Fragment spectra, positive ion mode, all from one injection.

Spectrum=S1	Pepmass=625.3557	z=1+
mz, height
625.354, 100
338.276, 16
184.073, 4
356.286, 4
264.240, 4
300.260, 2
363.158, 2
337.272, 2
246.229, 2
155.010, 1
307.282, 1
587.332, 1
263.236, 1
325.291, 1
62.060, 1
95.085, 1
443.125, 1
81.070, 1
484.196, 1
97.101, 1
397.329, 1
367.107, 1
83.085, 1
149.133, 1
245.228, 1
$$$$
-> Small ions: 95.085 C7H11+, 81.070 C6H9+, 62.060 C2H8NO+. Retention time: 8.7 min.

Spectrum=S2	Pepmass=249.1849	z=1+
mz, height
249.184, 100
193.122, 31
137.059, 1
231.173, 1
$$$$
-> [M+H]+ of C16H24O2, probably 3',5'-Bis(tert-butyl)-4'-hydroxyacetophenone, CC(=O)c1cc(C(C)(C)C)c(O)c(C(C)(C)C)c1. Retention time: 9.4 min.
Candidates for C16H24O2 [M+H]+, with the chance of each: 3',5'-Bis(tert-butyl)-4'-hydroxyacetophenone, CC(=O)c1cc(C(C)(C)C)c(O)c(C(C)(C)C)c1 0.75; 1-(3,5-ditert-butyl-2-hydroxyphenyl)ethanone, CC(=O)c1cc(C(C)(C)C)cc(C(C)(C)C)c1O 0.03; 7-tert-butyl-2,2,8-trimethyl-3,4-dihydrochromen-6-ol, Cc1c2c(cc(O)c1C(C)(C)C)CCC(C)(C)O2 0.03; other 0.19
Assigned peaks: m/z 193.122 C12H17O2+ from *c1cc(C(C)=O)cc(C(C)(C)C)c1O; m/z 249.184 C16H25O2+ (precursor)

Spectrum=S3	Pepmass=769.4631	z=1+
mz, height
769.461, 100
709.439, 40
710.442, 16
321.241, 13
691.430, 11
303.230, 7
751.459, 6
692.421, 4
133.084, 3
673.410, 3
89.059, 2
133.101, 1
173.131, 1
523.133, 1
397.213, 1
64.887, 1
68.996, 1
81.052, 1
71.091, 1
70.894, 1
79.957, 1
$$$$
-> Precursor loses C2H4O2 to 709.439. Small ions: 89.059 C4H9O2+. Retention time: 7.6 min.

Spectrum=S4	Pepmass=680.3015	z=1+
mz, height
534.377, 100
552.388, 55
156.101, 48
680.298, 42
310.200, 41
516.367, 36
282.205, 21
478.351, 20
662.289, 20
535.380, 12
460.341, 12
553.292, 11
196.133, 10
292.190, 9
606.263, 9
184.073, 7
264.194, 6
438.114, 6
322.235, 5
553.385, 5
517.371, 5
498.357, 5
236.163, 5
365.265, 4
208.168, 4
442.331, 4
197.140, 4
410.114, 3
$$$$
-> Precursor loses H2O to 662.289. Small ions: 156.101 C8H14NO2+. Retention time: 8.6 min.

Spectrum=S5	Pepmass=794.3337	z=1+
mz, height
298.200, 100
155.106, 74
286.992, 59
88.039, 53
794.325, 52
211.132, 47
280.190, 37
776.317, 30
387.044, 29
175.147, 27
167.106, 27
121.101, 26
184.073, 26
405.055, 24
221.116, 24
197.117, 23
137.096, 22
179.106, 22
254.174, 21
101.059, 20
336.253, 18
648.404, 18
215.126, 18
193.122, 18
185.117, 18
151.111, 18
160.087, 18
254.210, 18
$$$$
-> Small ions: 155.106 C9H15O2+, 151.111 C10H15O+, 137.096 C9H13O+, 121.101 C9H13+, 101.059 C5H9O2+, 88.039 C3H6NO2+. Retention time: 8.1 min.

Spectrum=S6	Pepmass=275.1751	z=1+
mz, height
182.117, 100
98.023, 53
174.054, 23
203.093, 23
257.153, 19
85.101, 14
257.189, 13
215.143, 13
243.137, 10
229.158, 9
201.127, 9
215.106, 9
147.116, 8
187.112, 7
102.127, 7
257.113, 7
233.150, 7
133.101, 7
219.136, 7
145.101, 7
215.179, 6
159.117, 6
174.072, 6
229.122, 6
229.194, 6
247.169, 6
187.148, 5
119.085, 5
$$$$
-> Tentative composition C16H23N2O2+. The call may need more than this one scan. Retention time: 8.5 min.
Assigned peaks: m/z 85.101 C6H13+; m/z 98.023 C4H4NO2+; m/z 102.127 C6H16N+; m/z 119.085 C9H11+; m/z 145.101 C11H13+; m/z 147.116 C11H15+; m/z 159.117 C12H15+; m/z 174.054 C10H8NO2+; m/z 182.117 C10H16NO2+ (C6H7N lost); m/z 187.112 C13H15O+ (C3H8N2O lost); m/z 201.127 C14H17O+ (C2H6N2O lost); m/z 203.093 C12H13NO2+•; m/z 215.106 C14H15O2+ (C2H8N2 lost); m/z 215.143 C15H19O+ (CH4N2O lost); m/z 219.136 C14H19O2+ (C2H4N2 lost); m/z 229.122 C15H17O2+ (CH6N2 lost)

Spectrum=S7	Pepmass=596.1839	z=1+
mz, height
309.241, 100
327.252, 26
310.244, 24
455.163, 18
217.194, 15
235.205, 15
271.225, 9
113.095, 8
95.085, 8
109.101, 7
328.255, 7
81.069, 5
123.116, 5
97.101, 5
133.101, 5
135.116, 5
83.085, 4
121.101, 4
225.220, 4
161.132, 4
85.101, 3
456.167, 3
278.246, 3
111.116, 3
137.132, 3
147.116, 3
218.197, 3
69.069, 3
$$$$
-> Precursor loses C2H8NO4P to 455.163. Small ions: 123.116 C9H15+, 113.095 C7H13O+, 109.101 C8H13+, 97.101 C7H13+, 95.085 C7H11+, 81.069 C6H9+. Retention time: 7.9 min.

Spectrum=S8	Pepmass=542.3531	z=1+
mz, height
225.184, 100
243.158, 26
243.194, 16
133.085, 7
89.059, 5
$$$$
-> C25H52NO11+; most likely C25H48O11 as [M+NH4]+. No structure assigned. Retention time: 7.7 min.
Assigned peaks: m/z 89.059 C4H9O2+; m/z 225.184 C14H25O2+; m/z 243.158 C13H23O4+; m/z 243.194 C14H27O3+

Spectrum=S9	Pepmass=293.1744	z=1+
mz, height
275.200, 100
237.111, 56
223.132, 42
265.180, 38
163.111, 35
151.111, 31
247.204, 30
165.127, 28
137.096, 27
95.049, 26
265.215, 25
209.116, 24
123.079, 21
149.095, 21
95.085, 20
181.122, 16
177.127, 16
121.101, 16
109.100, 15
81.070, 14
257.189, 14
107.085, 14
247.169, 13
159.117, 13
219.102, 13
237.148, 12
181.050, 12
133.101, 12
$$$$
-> Ion formula C17H25O4+; adduct and structure open. Retention time: 9.1 min.
Assigned peaks: m/z 81.070 C6H9+; m/z 95.049 C6H7O+; m/z 95.085 C7H11+; m/z 107.085 C8H11+; m/z 109.100 C8H13+; m/z 121.101 C9H13+; m/z 123.079 C8H11O+; m/z 137.096 C9H13O+; m/z 149.095 C10H13O+; m/z 151.111 C10H15O+; m/z 159.117 C12H15+; m/z 163.111 C11H15O+; m/z 165.127 C11H17O+; m/z 177.127 C12H17O+; m/z 181.122 C11H17O2+; m/z 209.116 C12H17O3+ (C5H8O lost); m/z 223.132 C13H19O3+ (C4H6O lost); m/z 237.111 C13H17O4+ (C4H8 lost); m/z 237.148 C14H21O3+ (C3H4O lost); m/z 247.169 C16H23O2+ (CH2O2 lost)

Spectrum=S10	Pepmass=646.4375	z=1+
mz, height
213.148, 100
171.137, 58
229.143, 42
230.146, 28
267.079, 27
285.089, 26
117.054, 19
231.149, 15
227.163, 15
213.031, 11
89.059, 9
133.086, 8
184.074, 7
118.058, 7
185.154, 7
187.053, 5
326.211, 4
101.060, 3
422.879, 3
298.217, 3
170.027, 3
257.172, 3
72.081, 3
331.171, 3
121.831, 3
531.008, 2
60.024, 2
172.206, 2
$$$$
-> Tentative composition C30H64NO13+. The call may need more than this one scan. Retention time: 8.0 min.
Candidates for C30H60O13 [M+NH4]+, with the chance of each: CCCCCCCC(=O)OCCOCCOCCOCCOCCOCCOCCOCCOCCOCCOCCO 0.38; CCCCC(CC)C(=O)OCCOCCOCCOCCOCCOCCOCCOCCOCCOCCOCCO 0.04; other 0.58
Assigned peaks: m/z 89.059 C4H9O2+; m/z 117.054 C5H9O3+; m/z 171.137 C10H19O2+; m/z 213.148 C12H21O3+; m/z 227.163 C13H23O3+; m/z 229.143 C12H21O4+

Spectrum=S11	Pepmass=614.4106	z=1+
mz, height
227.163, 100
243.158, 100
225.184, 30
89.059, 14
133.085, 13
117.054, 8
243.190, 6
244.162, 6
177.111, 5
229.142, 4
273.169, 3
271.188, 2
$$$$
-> C29H60NO12+; most likely C29H56O12 as [M+NH4]+. No structure assigned. Retention time: 7.7 min.
Assigned peaks: m/z 89.059 C4H9O2+; m/z 117.054 C5H9O3+; m/z 177.111 C8H17O4+; m/z 225.184 C14H25O2+; m/z 227.163 C13H23O3+; m/z 229.142 C12H21O4+; m/z 243.158 C13H23O4+

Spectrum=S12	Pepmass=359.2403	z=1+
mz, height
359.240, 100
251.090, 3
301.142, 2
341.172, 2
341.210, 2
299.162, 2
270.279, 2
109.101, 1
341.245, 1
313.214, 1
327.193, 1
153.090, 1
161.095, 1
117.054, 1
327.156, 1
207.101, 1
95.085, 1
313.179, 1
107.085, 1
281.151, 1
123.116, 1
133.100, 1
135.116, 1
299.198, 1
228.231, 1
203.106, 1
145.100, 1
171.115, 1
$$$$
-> Ion formula C17H36NaO6+; adduct and structure open. Another ion of the same compound would help confirm this. Retention time: 8.9 min.

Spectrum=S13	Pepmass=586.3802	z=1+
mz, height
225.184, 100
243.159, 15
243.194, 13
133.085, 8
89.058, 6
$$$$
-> C27H56NO12+; most likely C27H52O12 as [M+NH4]+. No structure assigned. Retention time: 7.7 min.
Assigned peaks: m/z 225.184 C14H25O2+; m/z 243.159 C13H23O4+; m/z 243.194 C14H27O3+

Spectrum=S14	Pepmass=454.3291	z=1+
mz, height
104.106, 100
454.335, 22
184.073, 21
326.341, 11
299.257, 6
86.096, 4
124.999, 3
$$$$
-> Probably LPC O-14:0, C22H48NO6P, as [M+H]+. Retention time: 8.8 min.
Assigned peaks: m/z 86.096 C5H12N+; m/z 104.106 C5H14NO+; m/z 184.073 C5H15NO4P+; m/z 299.257 C18H35O3+; m/z 326.341 C21H44NO+

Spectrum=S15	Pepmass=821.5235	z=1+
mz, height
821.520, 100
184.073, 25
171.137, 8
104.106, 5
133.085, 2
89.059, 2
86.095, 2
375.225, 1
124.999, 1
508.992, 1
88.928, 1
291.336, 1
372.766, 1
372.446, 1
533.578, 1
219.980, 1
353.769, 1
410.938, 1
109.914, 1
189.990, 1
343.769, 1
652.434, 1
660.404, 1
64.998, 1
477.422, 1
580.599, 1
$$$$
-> Small ions: 171.137 C10H19O2+, 104.106 C5H14NO+, 89.059 C4H9O2+. Commonly read as 104.106 (choline), though other structures fit. Retention time: 8.3 min.

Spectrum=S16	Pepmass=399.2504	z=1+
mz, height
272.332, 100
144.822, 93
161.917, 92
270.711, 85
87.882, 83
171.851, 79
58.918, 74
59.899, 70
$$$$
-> Tentative composition C18H40O7P+. Retention time: 9.5 min.

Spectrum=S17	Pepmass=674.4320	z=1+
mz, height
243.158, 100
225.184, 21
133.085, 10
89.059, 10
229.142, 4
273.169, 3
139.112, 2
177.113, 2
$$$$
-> C31H64NO14+; most likely C31H60O14 as [M+NH4]+. No structure assigned. Retention time: 7.8 min.
Assigned peaks: m/z 89.059 C4H9O2+; m/z 225.184 C14H25O2+; m/z 243.158 C13H23O4+

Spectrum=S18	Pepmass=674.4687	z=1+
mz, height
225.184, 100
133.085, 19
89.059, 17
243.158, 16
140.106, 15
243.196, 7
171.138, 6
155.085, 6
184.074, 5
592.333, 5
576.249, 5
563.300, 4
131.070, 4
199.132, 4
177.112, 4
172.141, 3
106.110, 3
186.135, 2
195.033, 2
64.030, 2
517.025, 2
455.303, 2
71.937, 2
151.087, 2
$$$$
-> C32H68NO13+; most likely C32H64O13 as [M+NH4]+. No structure assigned. Retention time: 7.9 min.
Candidates for C32H64O13 [M+NH4]+, with the chance of each: O=C(CCCCCCCCCCCO)OCCOCCOCCOCCOCCOCCOCCOCCOCCOCCO (in silico) 0.12; O=C(O)CCCCCCCCCCCOCCOCCOCCOCCOCCOCCOCCOCCOCCOCCO (in silico) 0.03; other 0.85
Assigned peaks: m/z 89.059 C4H9O2+; m/z 131.070 C6H11O3+; m/z 155.085 C12H11+; m/z 171.138 C10H19O2+; m/z 177.112 C8H17O4+; m/z 184.074 C12H10NO+; m/z 199.132 C11H19O3+; m/z 225.184 C14H25O2+; m/z 243.158 C13H23O4+

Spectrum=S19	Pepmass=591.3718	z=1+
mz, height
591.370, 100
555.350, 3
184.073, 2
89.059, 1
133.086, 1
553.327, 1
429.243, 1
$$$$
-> Precursor loses 2 H2O to 555.350. Small ions: 89.059 C4H9O2+. Commonly read as 89.059 (polyethylene glycol unit), though other structures fit. Retention time: 9.0 min.

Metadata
Source given for the study: environmental samples
MS platform: LTQ Orbitrap Elite
Material: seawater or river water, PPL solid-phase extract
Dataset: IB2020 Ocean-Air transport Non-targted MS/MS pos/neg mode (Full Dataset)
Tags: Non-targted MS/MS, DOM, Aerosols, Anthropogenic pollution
